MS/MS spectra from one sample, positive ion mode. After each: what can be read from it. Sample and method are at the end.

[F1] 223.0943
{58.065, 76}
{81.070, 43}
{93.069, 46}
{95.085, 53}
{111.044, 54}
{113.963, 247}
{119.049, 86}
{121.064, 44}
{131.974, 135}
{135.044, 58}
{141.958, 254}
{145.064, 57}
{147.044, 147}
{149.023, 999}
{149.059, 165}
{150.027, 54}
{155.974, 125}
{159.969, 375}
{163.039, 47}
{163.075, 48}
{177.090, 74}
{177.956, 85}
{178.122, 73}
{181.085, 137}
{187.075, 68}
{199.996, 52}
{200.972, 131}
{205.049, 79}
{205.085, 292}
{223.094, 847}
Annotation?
Tentative composition C10H16NaO4+. A better scan would help confirm this. Some main peaks are unassigned, so the spectrum may be mixed. RT = 2.0 min

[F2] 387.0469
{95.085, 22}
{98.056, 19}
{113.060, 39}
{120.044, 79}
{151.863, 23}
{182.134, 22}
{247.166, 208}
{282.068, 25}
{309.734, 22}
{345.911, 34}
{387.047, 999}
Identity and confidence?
Low-mass fragments fit 120.044 C7H6NO+, 113.060 C6H9O2+, 95.085 C7H11+. RT = 2.0 min

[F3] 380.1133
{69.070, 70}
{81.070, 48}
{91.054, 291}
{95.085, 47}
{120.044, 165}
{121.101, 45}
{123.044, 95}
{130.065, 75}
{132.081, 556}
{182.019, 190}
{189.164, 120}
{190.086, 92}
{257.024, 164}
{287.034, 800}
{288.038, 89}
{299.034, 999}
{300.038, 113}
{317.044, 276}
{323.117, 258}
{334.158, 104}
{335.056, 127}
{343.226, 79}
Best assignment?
Mass differences fit C2H7N to 335.056. Low-mass fragments fit 132.081 C9H10N+, 130.065 C9H8N+, 123.044 C7H7O2+, 91.054 C7H7+, 69.070 C5H9+. RT = 2.0 min

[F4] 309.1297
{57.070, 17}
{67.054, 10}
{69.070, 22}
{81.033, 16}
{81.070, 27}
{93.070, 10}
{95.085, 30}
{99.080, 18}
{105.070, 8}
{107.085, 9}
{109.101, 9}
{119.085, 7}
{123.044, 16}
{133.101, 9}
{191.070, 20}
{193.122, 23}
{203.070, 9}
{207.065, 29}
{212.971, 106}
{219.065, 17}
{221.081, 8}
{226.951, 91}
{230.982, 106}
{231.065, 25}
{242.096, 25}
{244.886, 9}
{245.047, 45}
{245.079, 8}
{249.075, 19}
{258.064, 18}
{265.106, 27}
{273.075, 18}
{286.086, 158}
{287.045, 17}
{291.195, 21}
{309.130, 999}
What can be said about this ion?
Composition C14H22NaO6+; not identified further. A better scan would help confirm this. RT = 2.0 min

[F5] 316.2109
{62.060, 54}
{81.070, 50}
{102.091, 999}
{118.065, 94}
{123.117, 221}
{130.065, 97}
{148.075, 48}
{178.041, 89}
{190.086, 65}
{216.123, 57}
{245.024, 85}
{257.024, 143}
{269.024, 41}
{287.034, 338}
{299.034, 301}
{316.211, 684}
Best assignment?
[M+H]+ of C16H29NO5; a weak lead is COC(=O)CCC(=O)OCCN1C(C)(C)CC(O)CC1(C)C or something close to it. Estimated probability 0.51. RT = 1.8 min.
Possible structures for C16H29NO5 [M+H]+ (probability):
- COC(=O)CCC(=O)OCCN1C(C)(C)CC(O)CC1(C)C (12%)
- C=C(CC(=O)OC)OOCCN1C(C)(C)CC(O)CC1(C)C (3%)
- none of these (85%)
Fragment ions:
- m/z 316.211 C16H30NO5+ precursor
- m/z 216.123 C10H18NO4+ (loss of C6H12O)
- m/z 148.075 C9H10NO+ (loss of C7H20O4)
- m/z 130.065 C9H8N+ (loss of C7H22O5)
- m/z 123.117 C9H15+ (loss of C7H15NO5)
- m/z 118.065 C8H8N+ (loss of C8H22O5)
- m/z 102.091 C5H12NO+
- m/z 81.070 C6H9+
- m/z 62.060 C2H8NO+

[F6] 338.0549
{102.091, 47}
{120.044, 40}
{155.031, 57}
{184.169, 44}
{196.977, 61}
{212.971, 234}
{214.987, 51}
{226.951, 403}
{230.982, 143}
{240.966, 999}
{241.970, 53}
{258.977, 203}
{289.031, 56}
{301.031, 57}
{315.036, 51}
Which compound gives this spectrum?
Reads as inorganic or metal-containing ion. Estimated probability 0.80. RT = 2.0 min

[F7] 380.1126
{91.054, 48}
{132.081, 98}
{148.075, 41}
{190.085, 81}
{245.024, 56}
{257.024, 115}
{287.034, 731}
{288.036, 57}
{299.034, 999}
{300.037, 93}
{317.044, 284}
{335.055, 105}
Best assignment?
Mass differences fit C2H7N to 335.055. Low-mass fragments fit 132.081 C9H10N+. RT = 1.8 min

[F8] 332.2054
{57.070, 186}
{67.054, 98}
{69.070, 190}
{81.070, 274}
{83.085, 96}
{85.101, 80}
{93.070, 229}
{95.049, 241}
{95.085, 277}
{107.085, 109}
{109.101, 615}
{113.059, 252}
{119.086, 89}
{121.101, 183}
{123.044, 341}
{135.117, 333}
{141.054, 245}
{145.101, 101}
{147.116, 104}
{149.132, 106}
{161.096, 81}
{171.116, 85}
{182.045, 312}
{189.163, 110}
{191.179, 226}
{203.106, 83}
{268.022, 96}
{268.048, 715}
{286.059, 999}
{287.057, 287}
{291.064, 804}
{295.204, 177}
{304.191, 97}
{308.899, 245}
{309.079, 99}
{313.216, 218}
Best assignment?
Tentative composition C16H30NO6+. A better scan would help confirm this. Estimated probability 0.74. RT = 1.8 min.
Fragment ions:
- m/z 203.106 C13H15O2+ (loss of C3H15NO4)
- m/z 191.179 C14H23+ (loss of C2H7NO6)
- m/z 189.163 C14H21+ (loss of C2H9NO6)
- m/z 182.045 C8H8NO4+ (loss of C8H22O2)
- m/z 171.116 C13H15+ (loss of C3H15NO6)
- m/z 161.096 C11H13O+ (loss of C5H17NO5)
- m/z 149.132 C11H17+ (loss of C5H13NO6)
- m/z 147.116 C11H15+ (loss of C5H15NO6)
- m/z 145.101 C11H13+ (loss of C5H17NO6)
- m/z 141.054 C7H9O3+ (loss of C9H21NO3)
- m/z 135.117 C10H15+ (loss of C6H15NO6)
- m/z 123.044 C7H7O2+
- m/z 119.086 C9H11+
- m/z 113.059 C6H9O2+
- m/z 109.101 C8H13+
- m/z 107.085 C8H11+
- m/z 95.085 C7H11+
- m/z 95.049 C6H7O+
- m/z 93.070 C7H9+
- m/z 85.101 C6H13+
- m/z 83.085 C6H11+
- m/z 81.070 C6H9+
- m/z 69.070 C5H9+
- m/z 67.054 C5H7+
- m/z 57.070 C4H9+

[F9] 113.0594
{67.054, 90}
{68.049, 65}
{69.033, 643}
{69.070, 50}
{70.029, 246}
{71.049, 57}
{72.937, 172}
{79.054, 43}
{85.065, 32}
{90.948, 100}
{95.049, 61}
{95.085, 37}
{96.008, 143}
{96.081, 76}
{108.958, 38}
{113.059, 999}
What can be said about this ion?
Composition C6H9O2+; not identified further. RT = 1.9 min

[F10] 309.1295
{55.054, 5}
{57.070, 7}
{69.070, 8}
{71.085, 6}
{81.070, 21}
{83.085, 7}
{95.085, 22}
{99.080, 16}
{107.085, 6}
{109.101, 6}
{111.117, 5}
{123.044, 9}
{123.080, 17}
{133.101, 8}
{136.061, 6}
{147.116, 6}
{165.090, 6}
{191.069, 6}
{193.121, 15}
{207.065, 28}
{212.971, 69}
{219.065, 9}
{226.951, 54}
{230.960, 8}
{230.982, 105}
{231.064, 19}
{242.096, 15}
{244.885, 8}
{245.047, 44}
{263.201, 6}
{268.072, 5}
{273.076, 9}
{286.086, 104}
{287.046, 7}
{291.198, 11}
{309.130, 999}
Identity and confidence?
Composition C14H22NaO6+; not identified further. A better scan would help confirm this. RT = 1.8 min

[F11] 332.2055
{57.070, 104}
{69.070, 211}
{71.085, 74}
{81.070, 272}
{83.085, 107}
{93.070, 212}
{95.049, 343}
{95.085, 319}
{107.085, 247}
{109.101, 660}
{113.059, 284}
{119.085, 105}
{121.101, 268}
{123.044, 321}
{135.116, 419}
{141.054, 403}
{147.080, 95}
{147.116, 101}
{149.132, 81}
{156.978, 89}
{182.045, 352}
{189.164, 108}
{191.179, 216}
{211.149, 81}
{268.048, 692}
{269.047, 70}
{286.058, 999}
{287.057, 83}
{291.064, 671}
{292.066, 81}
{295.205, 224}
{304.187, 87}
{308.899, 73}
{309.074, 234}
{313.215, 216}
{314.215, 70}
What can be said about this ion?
Tentative composition C16H30NO6+. A better scan would help confirm this. Estimated probability 0.78. RT = 2.0 min.
Fragment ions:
- m/z 191.179 C14H23+ (loss of C2H7NO6)
- m/z 189.164 C14H21+ (loss of C2H9NO6)
- m/z 182.045 C8H8NO4+ (loss of C8H22O2)
- m/z 149.132 C11H17+ (loss of C5H13NO6)
- m/z 147.116 C11H15+ (loss of C5H15NO6)
- m/z 147.080 C10H11O+ (loss of C6H19NO5)
- m/z 141.054 C7H9O3+ (loss of C9H21NO3)
- m/z 135.116 C10H15+ (loss of C6H15NO6)
- m/z 123.044 C7H7O2+
- m/z 119.085 C9H11+
- m/z 113.059 C6H9O2+
- m/z 109.101 C8H13+
- m/z 107.085 C8H11+
- m/z 95.085 C7H11+
- m/z 95.049 C6H7O+
- m/z 93.070 C7H9+
- m/z 83.085 C6H11+
- m/z 81.070 C6H9+
- m/z 71.085 C5H11+
- m/z 69.070 C5H9+
- m/z 57.070 C4H9+

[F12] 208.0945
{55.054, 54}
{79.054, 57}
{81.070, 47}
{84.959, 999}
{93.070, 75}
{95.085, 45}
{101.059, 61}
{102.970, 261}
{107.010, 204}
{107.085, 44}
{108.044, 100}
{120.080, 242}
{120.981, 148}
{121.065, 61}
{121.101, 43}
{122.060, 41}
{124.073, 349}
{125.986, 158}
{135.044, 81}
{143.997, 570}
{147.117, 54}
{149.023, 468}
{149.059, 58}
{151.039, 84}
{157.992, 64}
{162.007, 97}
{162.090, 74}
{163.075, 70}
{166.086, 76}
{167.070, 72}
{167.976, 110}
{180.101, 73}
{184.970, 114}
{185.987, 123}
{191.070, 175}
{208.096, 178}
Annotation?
Tentative composition C9H15NNaO3+. This ion alone may not settle the call. Some main peaks are unassigned, so the spectrum may be mixed. RT = 1.9 min

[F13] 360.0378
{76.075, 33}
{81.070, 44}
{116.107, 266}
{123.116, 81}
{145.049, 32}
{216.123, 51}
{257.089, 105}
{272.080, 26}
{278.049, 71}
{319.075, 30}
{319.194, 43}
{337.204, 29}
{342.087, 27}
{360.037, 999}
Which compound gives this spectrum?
Low-mass fragments fit 145.049 C6H9O4+, 123.116 C9H15+, 116.107 C6H14NO+, 81.070 C6H9+, 76.075 C3H10NO+. RT = 1.9 min

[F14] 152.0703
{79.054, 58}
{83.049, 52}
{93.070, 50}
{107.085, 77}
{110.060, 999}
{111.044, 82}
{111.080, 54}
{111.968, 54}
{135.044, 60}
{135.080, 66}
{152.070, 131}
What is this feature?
Tentatively Acetaminophen, CC(=O)Nc1ccc(O)cc1 (C8H9NO2, [M+H]+). Estimated probability 0.51. RT = 1.8 min.
Possible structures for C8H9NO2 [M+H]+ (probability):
- Acetaminophen, CC(=O)Nc1ccc(O)cc1 (51%)
- 3-Acetamidophenol, CC(=O)Nc1cccc(O)c1 (13%)
- N-(6-oxocyclohexa-1,4-dien-1-yl)acetamide, CC(=O)NC1=CCC=CC1=O (3%)
- none of these (33%)
Fragment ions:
- m/z 152.070 C8H10NO2+ precursor
- m/z 135.044 C8H7O2+ (loss of NH3)
- m/z 111.044 C6H7O2+ (loss of C2H3N)
- m/z 110.060 C6H8NO+ (loss of C2H2O)
- m/z 93.070 C7H9+ (loss of CHNO2)
- m/z 83.049 C5H7O+ (loss of C3H3NO)
- m/z 79.054 C6H7+ (loss of C2H3NO2)

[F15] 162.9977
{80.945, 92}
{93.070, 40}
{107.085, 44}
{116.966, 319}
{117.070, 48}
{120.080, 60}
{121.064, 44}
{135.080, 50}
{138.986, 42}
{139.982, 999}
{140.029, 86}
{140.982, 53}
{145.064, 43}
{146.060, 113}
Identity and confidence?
Reads as inorganic or metal-containing ion. A better scan would help confirm this. Estimated probability 0.78. RT = 1.8 min

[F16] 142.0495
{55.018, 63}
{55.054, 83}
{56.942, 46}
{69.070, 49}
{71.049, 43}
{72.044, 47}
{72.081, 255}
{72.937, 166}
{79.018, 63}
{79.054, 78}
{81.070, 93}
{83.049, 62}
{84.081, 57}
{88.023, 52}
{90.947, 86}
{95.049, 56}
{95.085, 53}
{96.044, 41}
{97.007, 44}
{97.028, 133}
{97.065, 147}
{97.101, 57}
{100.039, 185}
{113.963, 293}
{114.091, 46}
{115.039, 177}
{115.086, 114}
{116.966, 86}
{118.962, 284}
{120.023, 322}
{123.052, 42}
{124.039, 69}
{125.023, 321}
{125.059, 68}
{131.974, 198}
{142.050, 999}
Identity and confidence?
Composition C6H8NO3+; not identified further. A better scan would help confirm this. RT = 1.9 min

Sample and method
Species: Alternaria
Instrument: Q Exactive
Preparation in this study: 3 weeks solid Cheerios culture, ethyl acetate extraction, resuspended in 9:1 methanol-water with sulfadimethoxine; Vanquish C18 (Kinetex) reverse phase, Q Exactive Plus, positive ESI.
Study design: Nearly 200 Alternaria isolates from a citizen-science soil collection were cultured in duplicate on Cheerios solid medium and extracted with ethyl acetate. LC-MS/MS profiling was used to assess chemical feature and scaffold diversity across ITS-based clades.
Extract: ethyl acetate
Method: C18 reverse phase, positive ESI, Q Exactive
Time: 3 weeks
Material: fungal culture extract
Project: Chemical and Genetic Fungal Diversity
MassIVE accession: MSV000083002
